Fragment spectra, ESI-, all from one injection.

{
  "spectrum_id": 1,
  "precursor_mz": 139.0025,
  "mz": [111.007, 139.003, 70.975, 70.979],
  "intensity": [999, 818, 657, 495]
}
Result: Reads as inorganic or metal-containing ion. This scan alone may not settle the call. Observed at 23.5 min. Collision energy 21.5.

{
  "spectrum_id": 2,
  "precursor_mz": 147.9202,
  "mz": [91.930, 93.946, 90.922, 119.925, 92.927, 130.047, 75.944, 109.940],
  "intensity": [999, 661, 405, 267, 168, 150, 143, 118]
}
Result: Reads as inorganic or metal-containing ion. Observed at 23.5 min. Collision energy 21.5.

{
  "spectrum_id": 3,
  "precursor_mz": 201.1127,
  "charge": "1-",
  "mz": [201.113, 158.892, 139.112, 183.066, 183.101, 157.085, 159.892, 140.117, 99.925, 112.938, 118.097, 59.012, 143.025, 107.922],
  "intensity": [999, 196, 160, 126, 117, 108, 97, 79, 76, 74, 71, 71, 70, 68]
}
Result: The ion is C10H17O4-. The spectrum may be mixed. Observed at 23.6 min. Collision energy 21.5.

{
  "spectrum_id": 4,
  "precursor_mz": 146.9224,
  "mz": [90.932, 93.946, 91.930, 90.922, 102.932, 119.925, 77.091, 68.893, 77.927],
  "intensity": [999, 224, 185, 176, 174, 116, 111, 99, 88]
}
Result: Reads as inorganic or metal-containing ion. Observed at 23.6 min. Collision energy 21.5.

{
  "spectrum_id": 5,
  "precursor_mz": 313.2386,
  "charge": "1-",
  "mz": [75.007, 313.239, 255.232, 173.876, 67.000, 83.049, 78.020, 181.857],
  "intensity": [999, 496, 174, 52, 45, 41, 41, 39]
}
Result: Ion C18H33O4-, likely [M-H]- of C18H34O4; structure open. Observed at 23.6 min. Collision energy 21.5.

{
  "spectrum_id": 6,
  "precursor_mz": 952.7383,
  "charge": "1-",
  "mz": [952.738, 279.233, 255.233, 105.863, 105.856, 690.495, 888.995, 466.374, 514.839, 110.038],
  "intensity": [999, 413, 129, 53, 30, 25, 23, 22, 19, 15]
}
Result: Ion C55H103NO9P-, likely [M-H]- of C55H104NO9P; structure open. Likely class: Glycerophospholipids. Observed at 23.6 min. Collision energy 21.5.
Peak formulas, by exact mass: 255.233 = C16H31O2- | 279.233 = C18H31O2- | 952.738 = C55H103NO9P- (precursor)
Chance of each structure for C55H104NO9P [M-H]-: CCCCCC=CCC=CCCCCCCCC(=O)OCC(COP(=O)(O)OCCNC(=O)CCCCCCCCCCCCCCC)OC(=O)CCCCCCCCCCCCCCC, p=19% | CCCCCCC=CC=CCCCCCCCC(=O)OC(COC(=O)CCCCCCCCCCCCCCC)COP(=O)(O)OCCNC(=O)CCCCCCCCCCCCCCC, p=18% | CCCCCC=CCC=CCCCCCCCC(=O)OCC(COP(=O)(O)OCCNC(=O)CCCCCCCCCCCCCCCCC)OC(=O)CCCCCCCCCCCCC, p=4% | none of these, p=59%

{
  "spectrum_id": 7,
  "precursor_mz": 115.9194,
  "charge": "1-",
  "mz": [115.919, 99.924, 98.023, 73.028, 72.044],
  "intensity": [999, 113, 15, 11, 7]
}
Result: Reads as inorganic or metal-containing ion. Observed at 23.7 min. Collision energy 21.5.

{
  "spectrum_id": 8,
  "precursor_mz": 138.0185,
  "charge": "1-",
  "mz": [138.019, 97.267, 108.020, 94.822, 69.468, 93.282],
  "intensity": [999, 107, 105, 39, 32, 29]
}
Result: Reads as inorganic or metal-containing ion. This scan alone may not settle the call. Observed at 23.7 min. Collision energy 21.5.

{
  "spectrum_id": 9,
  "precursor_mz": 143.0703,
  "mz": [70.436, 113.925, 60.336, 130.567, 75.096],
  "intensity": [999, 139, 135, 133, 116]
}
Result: Reads as inorganic or metal-containing ion. This scan alone may not settle the call. The spectrum may be mixed. Observed at 23.7 min. Collision energy 21.5.

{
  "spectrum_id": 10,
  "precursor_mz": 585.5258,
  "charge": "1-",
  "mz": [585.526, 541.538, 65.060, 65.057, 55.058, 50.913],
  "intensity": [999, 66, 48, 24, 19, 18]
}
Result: Best ion formula, uncertain: C39H69O3-. This scan alone may not settle the call. Observed at 23.7 min. Collision energy 21.5.

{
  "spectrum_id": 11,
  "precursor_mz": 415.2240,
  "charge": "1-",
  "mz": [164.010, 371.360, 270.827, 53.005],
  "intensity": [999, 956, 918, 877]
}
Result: Best ion formula, uncertain: C23H31N2O5-. This scan alone may not settle the call. Much of the strong signal is not assigned to this ion. Observed at 23.7 min. Collision energy 21.5.

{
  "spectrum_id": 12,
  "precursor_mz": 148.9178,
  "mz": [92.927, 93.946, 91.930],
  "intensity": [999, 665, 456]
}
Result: Reads as inorganic or metal-containing ion. This scan alone may not settle the call. The spectrum may be mixed. Observed at 23.8 min. Collision energy 21.5.

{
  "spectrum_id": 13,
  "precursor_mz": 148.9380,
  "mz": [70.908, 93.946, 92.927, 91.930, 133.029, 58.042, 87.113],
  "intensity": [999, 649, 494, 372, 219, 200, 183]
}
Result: Reads as inorganic or metal-containing ion. The spectrum may be mixed. Observed at 23.8 min. Collision energy 21.5.

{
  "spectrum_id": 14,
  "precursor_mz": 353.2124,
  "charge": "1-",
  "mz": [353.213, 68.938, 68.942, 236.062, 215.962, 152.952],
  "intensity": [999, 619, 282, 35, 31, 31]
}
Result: Best ion formula, uncertain: C23H29O3-. This scan alone may not settle the call. Observed at 23.8 min. Collision energy 21.5.

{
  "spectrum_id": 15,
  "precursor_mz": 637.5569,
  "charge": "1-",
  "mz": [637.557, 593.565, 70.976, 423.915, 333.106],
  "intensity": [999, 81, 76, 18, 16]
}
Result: Reads as inorganic or metal-containing ion. Observed at 23.8 min. Collision energy 21.5.

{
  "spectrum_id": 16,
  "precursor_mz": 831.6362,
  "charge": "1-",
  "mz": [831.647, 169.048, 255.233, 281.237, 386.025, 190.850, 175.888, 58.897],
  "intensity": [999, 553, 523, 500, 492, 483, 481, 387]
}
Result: Best ion formula, uncertain: C50H87O9-. This scan alone may not settle the call. Much of the strong signal is not assigned to this ion. Observed at 23.8 min. Collision energy 21.5.

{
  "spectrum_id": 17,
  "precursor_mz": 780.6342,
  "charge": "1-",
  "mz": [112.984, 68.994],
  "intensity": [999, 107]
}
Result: Best ion formula, uncertain: C44H87NNaO8-. Another ion of the same compound would help confirm this. Observed at 23.8 min. Collision energy 21.5.

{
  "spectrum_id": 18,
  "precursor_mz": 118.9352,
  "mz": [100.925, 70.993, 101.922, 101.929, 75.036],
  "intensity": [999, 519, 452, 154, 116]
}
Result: Reads as inorganic or metal-containing ion. The spectrum may be mixed. Observed at 23.8 min. Collision energy 21.5.

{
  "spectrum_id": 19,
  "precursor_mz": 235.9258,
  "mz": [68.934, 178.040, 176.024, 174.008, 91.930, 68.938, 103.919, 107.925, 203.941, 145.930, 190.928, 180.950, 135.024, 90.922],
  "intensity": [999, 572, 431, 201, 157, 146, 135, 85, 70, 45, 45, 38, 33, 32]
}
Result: Reads as inorganic or metal-containing ion. This scan alone may not settle the call. The spectrum may be mixed. Observed at 23.8 min. Collision energy 21.5.

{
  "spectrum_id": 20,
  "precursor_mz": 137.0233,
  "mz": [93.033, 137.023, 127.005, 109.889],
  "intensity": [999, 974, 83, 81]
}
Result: Reads as inorganic or metal-containing ion. This scan alone may not settle the call. Observed at 23.8 min. Collision energy 21.5.

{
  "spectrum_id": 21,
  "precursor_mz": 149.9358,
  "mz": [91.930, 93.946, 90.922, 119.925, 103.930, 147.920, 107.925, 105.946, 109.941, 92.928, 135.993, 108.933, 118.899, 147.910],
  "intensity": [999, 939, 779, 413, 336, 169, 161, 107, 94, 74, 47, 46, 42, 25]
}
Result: Reads as inorganic or metal-containing ion. Observed at 23.9 min. Collision energy 21.5.

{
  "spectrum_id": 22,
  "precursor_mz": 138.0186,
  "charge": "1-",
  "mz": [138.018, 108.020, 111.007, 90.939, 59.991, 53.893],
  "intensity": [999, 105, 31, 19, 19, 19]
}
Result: Reads as inorganic or metal-containing ion. This scan alone may not settle the call. Observed at 23.9 min. Collision energy 21.5.

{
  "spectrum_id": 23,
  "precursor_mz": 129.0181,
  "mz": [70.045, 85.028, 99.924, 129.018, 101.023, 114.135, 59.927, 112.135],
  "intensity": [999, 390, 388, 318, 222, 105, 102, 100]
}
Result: Reads as inorganic or metal-containing ion. This scan alone may not settle the call. The spectrum may be mixed. Observed at 23.9 min. Collision energy 21.5.

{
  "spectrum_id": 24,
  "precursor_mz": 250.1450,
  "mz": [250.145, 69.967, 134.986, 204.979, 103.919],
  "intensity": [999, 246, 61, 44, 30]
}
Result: Reads as inorganic or metal-containing ion. This scan alone may not settle the call. Observed at 23.9 min. Collision energy 21.5.

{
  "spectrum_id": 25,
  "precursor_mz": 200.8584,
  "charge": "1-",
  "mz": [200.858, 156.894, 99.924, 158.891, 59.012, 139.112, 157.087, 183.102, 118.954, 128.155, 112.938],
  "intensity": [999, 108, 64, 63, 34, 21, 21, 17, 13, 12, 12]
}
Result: Reads as inorganic or metal-containing ion. The spectrum may be mixed. Observed at 23.9 min. Collision energy 21.5.

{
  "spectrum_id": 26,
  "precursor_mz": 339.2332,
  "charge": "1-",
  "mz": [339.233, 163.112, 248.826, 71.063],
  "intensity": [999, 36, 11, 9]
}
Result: Best ion formula, uncertain: C23H31O2-. Observed at 23.9 min. Collision energy 21.5.

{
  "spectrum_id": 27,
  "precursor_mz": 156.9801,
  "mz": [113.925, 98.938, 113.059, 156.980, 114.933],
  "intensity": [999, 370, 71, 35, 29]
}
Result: Reads as inorganic or metal-containing ion. Observed at 23.9 min. Collision energy 21.5.

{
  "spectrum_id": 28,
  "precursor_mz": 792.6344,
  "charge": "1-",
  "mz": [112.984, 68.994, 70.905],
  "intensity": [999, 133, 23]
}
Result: Best ion formula, uncertain: C45H87NNaO8-. Another ion of the same compound would help confirm this. Observed at 23.9 min. Collision energy 21.5.

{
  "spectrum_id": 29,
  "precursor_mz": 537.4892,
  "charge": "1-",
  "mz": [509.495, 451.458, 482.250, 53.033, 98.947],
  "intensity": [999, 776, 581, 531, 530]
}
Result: The ion is C34H65O4-. Observed at 23.9 min. Collision energy 21.5.

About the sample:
Organism: Solanum lycopersicum
Mass spectrometer: Thermo Q Exactive Plus Orbitrap
Preparation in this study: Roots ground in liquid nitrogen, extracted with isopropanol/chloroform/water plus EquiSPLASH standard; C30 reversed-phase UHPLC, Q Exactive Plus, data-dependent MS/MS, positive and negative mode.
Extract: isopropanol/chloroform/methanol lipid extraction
Strain: Moneymaker
Method: C30 reversed phase, negative mode
Treatment: hypoxia (48 h waterlogging)
Material: roots
Data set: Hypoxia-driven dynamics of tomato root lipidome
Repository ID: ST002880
